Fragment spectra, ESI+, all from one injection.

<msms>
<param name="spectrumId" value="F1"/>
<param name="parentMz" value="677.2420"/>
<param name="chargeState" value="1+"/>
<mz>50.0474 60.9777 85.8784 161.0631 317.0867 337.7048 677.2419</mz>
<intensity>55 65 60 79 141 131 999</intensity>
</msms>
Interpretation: Best ion formula, uncertain: C31H42NaO15+. RT = 3.8 min

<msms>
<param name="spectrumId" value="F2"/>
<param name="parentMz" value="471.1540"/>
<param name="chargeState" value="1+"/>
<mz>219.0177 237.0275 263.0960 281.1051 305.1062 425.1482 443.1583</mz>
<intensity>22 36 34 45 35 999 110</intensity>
<label>"" "" "" "C11H21O6S+" "" "C18H25N4O6S+" "C18H27N4O7S+"</label>
</msms>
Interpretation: Best ion formula, uncertain: C19H27N4O8S+. A better scan would help confirm this. (p = 0.74). RT = 3.9 min.
Chance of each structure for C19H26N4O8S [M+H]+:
  NC(CCC(=O)NC(CSC(=O)NCCc1ccc(O)cc1)C(=O)NCC(=O)O)C(=O)O (in silico) (0.10)
  not listed (0.90)

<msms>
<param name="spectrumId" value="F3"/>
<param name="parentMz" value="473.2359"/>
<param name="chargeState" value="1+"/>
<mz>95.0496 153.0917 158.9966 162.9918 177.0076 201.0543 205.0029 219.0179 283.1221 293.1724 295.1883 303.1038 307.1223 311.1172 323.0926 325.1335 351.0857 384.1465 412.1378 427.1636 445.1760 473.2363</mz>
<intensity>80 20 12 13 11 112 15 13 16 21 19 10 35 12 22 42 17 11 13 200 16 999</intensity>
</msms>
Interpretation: The ion is C21H38NaO10+. A better scan would help confirm this. RT = 3.9 min

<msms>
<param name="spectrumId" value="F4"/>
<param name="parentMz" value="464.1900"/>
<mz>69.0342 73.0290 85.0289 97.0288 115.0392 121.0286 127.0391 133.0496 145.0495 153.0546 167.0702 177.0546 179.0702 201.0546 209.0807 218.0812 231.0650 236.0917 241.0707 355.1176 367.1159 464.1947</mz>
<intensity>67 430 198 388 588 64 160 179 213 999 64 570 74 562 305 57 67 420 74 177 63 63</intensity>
<label>"C4H5O+" "C3H5O2+" "C4H5O2+" "C5H5O2+" "C5H7O3+" "C7H5O2+" "C6H7O3+" "C5H9O4+" "C6H9O4+" "C8H9O3+" "C9H11O3+" "C10H9O3+" "C10H11O3+" "C12H9O3+" "C11H13O4+" "C12H12NO3+" "C13H11O4+" "C12H14NO4+" "C11H13O6+" "C20H19O6+" "" "C23H30NO9+ precursor"</label>
</msms>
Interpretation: Best ion formula, uncertain: C23H30NO9+. A better scan would help confirm this. (p = 0.87). RT = 4.0 min

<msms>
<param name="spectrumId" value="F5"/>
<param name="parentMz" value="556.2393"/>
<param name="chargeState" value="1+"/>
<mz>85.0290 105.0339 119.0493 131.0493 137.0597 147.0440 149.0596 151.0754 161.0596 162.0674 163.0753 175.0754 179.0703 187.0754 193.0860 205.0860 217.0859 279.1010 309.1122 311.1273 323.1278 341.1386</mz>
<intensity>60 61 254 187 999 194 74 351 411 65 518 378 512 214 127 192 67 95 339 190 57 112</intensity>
<label>"C4H5O2+" "C7H5O+" "C8H7O+" "C9H7O+" "C8H9O2+" "C9H7O2+" "C9H9O2+" "C9H11O2+" "C10H9O2+" "" "C10H11O2+" "C11H11O2+" "C10H11O3+" "C12H11O2+" "C11H13O3+" "C12H13O3+" "C13H13O3+" "C18H15O3+" "" "" "" ""</label>
</msms>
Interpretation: [M+NH4]+ of C26H34O12; a weak lead is COc1cc(C(OC2OC(CO)C(O)C(O)C2O)C(CO)Oc2ccc(C=CCO)cc2OC)ccc1O or something close to it. (p = 0.53). RT = 4.1 min.
Chance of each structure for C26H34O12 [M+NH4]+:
  Citrusin A, COc1cc(C=CCO)ccc1OC(CO)C(O)c1ccc(OC2OC(CO)C(O)C(O)C2O)c(OC)c1 (0.30)
  COc1ccc(C(OC2OC(CO)C(O)C(O)C2O)C(CO)Oc2ccc(C=CCO)cc2OC)cc1O (0.13)
  COc1cc(C(OC2OC(CO)C(O)C(O)C2O)C(CO)Oc2ccc(C=CCO)cc2OC)ccc1O (0.11)
  COc1cc(C(O)C(CO)Oc2ccc(C=CCOC3OC(CO)C(O)C(O)C3O)cc2OC)ccc1O (0.07)
  COc1cc(C(O)C(COC2OC(CO)C(O)C(O)C2O)Oc2ccc(C=CCO)cc2OC)ccc1O (0.07)
  not listed (0.32)

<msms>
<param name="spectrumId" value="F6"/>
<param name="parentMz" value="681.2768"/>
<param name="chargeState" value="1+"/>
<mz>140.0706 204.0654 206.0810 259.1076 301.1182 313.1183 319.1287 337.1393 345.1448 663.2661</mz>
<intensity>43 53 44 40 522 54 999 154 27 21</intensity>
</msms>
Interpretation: Tentative formulas, best first: C34H41N4O11+, score 0.16. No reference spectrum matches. RT = 4.2 min

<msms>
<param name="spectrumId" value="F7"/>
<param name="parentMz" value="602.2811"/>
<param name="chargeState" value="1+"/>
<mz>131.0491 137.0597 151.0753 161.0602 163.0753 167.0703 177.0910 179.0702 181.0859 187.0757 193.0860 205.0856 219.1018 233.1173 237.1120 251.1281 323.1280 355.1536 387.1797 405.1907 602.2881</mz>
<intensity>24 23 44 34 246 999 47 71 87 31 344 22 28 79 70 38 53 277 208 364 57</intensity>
<label>"" "" "C9H11O2+" "" "C10H11O2+" "C9H11O3+" "C11H13O2+" "C10H11O3+" "C10H13O3+" "" "C11H13O3+" "" "" "C14H17O3+" "C13H17O4+" "" "C20H19O4+" "" "" "C22H29O7+" "C28H44NO13+ precursor"</label>
</msms>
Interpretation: [M+NH4]+ of C28H40O13; a weak lead is COc1cc(CC(CO)C(COC2OC(CO)C(O)C(O)C2O)Cc2cc(OC)c(O)c(OC)c2)cc(OC)c1O or something close to it. Class: Lignan glycosides. (p = 0.51). RT = 4.3 min.
Chance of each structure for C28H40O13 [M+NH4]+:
  COc1cc(CC(CO)C(COC2OC(CO)C(O)C(O)C2O)Cc2cc(OC)c(O)c(OC)c2)cc(OC)c1O (0.23)
  COCC(Cc1cc(OC)c(O)c(OC)c1)C(COC1OC(CO)C(O)C(O)C1O)Cc1cc(O)c(O)c(OC)c1 (0.04)
  COc1cc(CC(CO)C(CO)Cc2cc(OC)c(OC3OC(CO)C(O)C(O)C3O)c(OC)c2)cc(OC)c1O (0.03)
  not listed (0.70)

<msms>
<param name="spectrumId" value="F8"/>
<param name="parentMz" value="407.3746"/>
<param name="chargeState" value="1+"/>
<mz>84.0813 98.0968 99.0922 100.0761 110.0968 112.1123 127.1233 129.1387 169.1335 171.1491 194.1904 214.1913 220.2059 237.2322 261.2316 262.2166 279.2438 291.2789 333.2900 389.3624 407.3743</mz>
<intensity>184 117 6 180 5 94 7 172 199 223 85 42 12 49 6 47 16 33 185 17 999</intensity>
<label>"C5H10N+" "C6H12N+" "" "C5H10NO+" "" "C7H14N+" "" "C7H17N2+" "C9H17N2O+" "C9H19N2O+" "C13H24N+" "C11H24N3O+" "C15H26N+" "C15H29N2+" "" "C17H28NO+" "C17H31N2O+" "C19H35N2+" "C21H37N2O+" "" "C24H47N4O+ precursor"</label>
</msms>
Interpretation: Best ion formula, uncertain: C24H47N4O+. (p = 0.67). RT = 4.3 min

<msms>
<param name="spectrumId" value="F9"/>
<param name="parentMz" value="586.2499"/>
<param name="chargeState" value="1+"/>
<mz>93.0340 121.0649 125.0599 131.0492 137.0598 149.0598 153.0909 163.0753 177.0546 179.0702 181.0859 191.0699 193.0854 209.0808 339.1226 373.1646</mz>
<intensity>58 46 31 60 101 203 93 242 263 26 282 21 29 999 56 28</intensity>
<label>"C6H5O+" "C8H9O+" "" "C9H7O+" "C8H9O2+" "C9H9O2+" "C9H13O2+" "C10H11O2+" "C10H9O3+" "" "C10H13O3+" "" "" "C11H13O4+" "" ""</label>
</msms>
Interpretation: [M+NH4]+ of C27H36O13; a weak lead is Citrusin B, COc1cc(C(O)C(CO)Oc2c(OC)cc(C=CCO)cc2OC)ccc1OC1OC(CO)C(O)C(O)C1O or something close to it. (p = 0.52). RT = 4.3 min.
Chance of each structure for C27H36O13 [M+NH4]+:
  Citrusin B, COc1cc(C(O)C(CO)Oc2c(OC)cc(C=CCO)cc2OC)ccc1OC1OC(CO)C(O)C(O)C1O (0.30)
  Guaiacylglycerol beta-sinapyl ether 7-O-glucoside, COc1cc(C(OC2OC(CO)C(O)C(O)C2O)C(CO)Oc2c(OC)cc(C=CCO)cc2OC)ccc1O (0.11)
  COc1cc(C(O)C(CO)Oc2c(OC)cc(C=CCOC3OC(CO)C(O)C(O)C3O)cc2OC)ccc1O (0.03)
  not listed (0.56)

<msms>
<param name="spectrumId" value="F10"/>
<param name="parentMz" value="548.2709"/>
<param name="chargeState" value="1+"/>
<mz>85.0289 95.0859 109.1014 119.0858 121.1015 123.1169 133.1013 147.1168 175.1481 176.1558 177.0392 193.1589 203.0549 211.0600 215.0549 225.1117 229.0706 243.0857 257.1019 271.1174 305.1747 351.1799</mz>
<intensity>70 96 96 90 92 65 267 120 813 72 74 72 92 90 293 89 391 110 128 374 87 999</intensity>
<label>"C4H5O2+" "C7H11+" "C8H13+" "C9H11+" "C9H13+" "C9H15+" "C10H13+" "C11H15+" "C13H19+" "" "C6H9O6+" "C13H21O+" "C8H11O6+" "C10H11O5+" "C9H11O6+" "C12H17O4+" "C10H13O6+" "C11H15O6+" "C12H17O6+" "C13H19O6+" "C18H25O4+" "C19H27O6+"</label>
</msms>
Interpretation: Likely formula C25H38O12 ([M+NH4]+, ion C25H42NO12+). (p = 0.90). RT = 4.4 min

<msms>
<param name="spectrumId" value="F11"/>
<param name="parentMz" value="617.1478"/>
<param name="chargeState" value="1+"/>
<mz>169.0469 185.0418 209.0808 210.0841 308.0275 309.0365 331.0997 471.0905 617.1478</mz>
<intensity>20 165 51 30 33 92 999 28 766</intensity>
<label>"" "C6H10NaO5+" "C11H13O4+" "" "" "C15H10NaO6+" "C12H20NaO9+" "" "C27H30NaO15+ precursor"</label>
</msms>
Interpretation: Likely kaempferol-3-O-rutinoside, CC1OC(OCC2OC(Oc3c(-c4ccc(O)cc4)oc4cc(O)cc(O)c4c3=O)C(O)C(O)C2O)C(O)C(O)C1O or a close isomer (C27H30O15, [M+Na]+). Class: Flavonoids. (p = 0.82). RT = 4.4 min.
Chance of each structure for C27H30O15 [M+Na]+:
  kaempferol-3-O-rutinoside, CC1OC(OCC2OC(Oc3c(-c4ccc(O)cc4)oc4cc(O)cc(O)c4c3=O)C(O)C(O)C2O)C(O)C(O)C1O (0.82)
  not listed (0.18)

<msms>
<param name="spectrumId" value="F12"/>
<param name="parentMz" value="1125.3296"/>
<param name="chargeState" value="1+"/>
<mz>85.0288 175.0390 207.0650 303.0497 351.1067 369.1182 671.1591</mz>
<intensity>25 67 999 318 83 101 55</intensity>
<label>"" "C10H7O3+" "C11H11O4+" "C15H11O7+" "C17H19O8+" "C17H21O9+" "C32H31O16+"</label>
</msms>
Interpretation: Likely formula C50H60O29 ([M+H]+, ion C50H61O29+). Class: Flavonoids. (p = 0.77). RT = 4.4 min

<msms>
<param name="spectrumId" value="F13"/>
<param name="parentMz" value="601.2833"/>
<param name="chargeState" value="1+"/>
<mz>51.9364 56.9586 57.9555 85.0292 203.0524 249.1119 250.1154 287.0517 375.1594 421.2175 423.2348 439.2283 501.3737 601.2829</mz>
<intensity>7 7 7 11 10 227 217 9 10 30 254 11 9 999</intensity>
<label>"" "" "" "C4H5O2+" "C6H12NaO6+" "C14H17O4+" "" "" "" "" "C21H36NaO7+" "" "" "C27H46NaO13+ precursor"</label>
</msms>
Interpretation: Best ion formula, uncertain: C27H46NaO13+. (p = 0.66). RT = 4.5 min

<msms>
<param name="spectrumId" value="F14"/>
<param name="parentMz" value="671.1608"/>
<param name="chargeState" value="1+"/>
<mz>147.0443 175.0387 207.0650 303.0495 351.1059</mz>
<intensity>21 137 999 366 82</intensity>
<label>"" "C10H7O3+" "C11H11O4+" "C15H11O7+" ""</label>
</msms>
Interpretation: [M+H]+ of C32H30O16; a weak lead is COc1cc(C=CC(=O)OCC2OC(Oc3c(-c4ccc(O)c(O)c4)oc4cc(O)cc(O)c4c3=O)C(O)C(O)C2O)cc(OC)c1O or something close to it. Class: Flavonoids. (p = 0.52). RT = 4.5 min.
Chance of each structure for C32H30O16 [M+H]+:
  COc1cc(C=CC(=O)OCC2OC(Oc3c(-c4ccc(O)c(O)c4)oc4cc(O)cc(O)c4c3=O)C(O)C(O)C2O)cc(OC)c1O (0.28)
  COc1cc(C=CC(=O)OCC2OC(Oc3cc(O)c4c(=O)c(O)c(-c5ccc(O)c(O)c5)oc4c3)C(O)C(O)C2O)cc(OC)c1O (in silico) (0.07)
  COc1cc(C=CC(=O)OCC2OC(Oc3cc4oc(-c5ccc(O)c(O)c5)cc(=O)c4c(O)c3O)C(O)C(O)C2O)cc(OC)c1O (in silico) (0.04)
  not listed (0.61)

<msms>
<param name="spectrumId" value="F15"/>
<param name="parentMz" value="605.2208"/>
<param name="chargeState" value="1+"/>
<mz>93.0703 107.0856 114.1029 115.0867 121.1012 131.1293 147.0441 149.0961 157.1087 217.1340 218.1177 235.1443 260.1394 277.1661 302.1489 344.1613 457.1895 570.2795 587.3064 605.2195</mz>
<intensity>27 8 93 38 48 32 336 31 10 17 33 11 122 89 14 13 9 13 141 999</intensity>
<label>"C7H9+" "" "" "" "C9H13+" "" "C9H7O2+" "C10H13O+" "" "" "" "" "C14H21NaO3+•" "C13H25O6+" "" "" "" "" "" "C28H38NaO13+ precursor"</label>
</msms>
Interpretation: The ion is C28H38NaO13+. A better scan would help confirm this. (p = 0.93). RT = 4.5 min.
Chance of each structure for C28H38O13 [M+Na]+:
  COC(=O)C1=CCCC2C3(C)CC(C4=CC(OC)OC4=O)OC(=O)C3CC(OC3OC(CO)C(O)C(O)C3O)C12C (0.16)
  not listed (0.84)

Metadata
Source: Albizia julibrissin
Instrument: Orbitrap Fusion
Material: leaf
Setting: botanical garden, adult live plants
Data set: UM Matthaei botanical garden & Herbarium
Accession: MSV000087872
